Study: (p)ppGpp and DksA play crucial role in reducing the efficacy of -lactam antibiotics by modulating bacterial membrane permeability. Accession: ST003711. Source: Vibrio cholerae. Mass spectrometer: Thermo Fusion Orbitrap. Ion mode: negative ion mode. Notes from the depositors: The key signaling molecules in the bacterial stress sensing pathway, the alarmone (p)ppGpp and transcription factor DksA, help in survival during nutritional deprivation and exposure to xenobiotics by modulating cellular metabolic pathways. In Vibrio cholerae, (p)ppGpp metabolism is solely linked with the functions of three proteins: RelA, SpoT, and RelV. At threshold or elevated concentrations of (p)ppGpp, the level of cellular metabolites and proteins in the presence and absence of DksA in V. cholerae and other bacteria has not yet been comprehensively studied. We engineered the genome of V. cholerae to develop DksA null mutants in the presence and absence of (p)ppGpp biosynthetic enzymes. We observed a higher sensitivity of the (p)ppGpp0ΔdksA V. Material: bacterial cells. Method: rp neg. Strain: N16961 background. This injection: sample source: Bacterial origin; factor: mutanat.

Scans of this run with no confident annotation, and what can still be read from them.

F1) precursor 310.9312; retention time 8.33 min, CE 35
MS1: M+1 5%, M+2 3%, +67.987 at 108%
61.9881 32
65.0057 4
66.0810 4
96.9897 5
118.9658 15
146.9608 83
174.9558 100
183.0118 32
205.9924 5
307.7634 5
Reads as inorganic or metal-containing ion. (p = 0.80)

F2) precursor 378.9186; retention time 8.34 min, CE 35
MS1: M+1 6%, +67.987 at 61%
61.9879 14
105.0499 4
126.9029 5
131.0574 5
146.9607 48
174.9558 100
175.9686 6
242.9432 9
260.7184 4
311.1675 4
Reads as inorganic or metal-containing ion. (p = 0.80)

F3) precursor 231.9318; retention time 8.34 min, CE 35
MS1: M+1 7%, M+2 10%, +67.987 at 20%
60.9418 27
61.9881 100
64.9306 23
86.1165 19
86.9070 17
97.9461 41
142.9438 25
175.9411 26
Reads as inorganic or metal-containing ion. (p = 0.65)

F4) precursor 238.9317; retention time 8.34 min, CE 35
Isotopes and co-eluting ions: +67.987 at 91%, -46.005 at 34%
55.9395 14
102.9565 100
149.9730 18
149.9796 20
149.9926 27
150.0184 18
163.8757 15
Reads as salt cluster ion (C3H3O6ClNa3-). A better scan would help confirm this. (p = 0.93)

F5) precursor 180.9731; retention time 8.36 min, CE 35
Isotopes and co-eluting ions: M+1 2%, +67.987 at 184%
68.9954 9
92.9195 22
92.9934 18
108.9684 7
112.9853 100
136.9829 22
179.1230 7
[M-H+HCOONa]- of C2HF3O2, probably Trifluoroacetic acid, O=C(O)C(F)(F)F. Likely class: Carboxylic acids and derivatives. This ion alone may not settle the call. (p = 0.75).
Peaks:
- 136.9829: C2HF3NaO2- loss of CO2
- 112.9853: C2F3O2- loss of CHNaO2
- 68.9954: CF3- loss of C2HNaO4

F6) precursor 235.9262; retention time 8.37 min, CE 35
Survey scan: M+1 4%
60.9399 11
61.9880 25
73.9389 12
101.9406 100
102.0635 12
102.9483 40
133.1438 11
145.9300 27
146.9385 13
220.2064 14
Reads as inorganic or metal-containing ion. (p = 0.80)

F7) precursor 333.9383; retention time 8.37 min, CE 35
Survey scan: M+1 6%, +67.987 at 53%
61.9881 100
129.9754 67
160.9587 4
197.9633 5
Reads as salt cluster ion (C4H4NO11Na4-). (p = 0.95)

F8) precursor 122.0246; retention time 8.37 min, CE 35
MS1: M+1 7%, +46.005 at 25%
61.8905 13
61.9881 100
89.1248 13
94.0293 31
Best ion formula, uncertain: C6H4NO2-. A better scan would help confirm this. Some main peaks are unassigned, so the spectrum may be mixed.
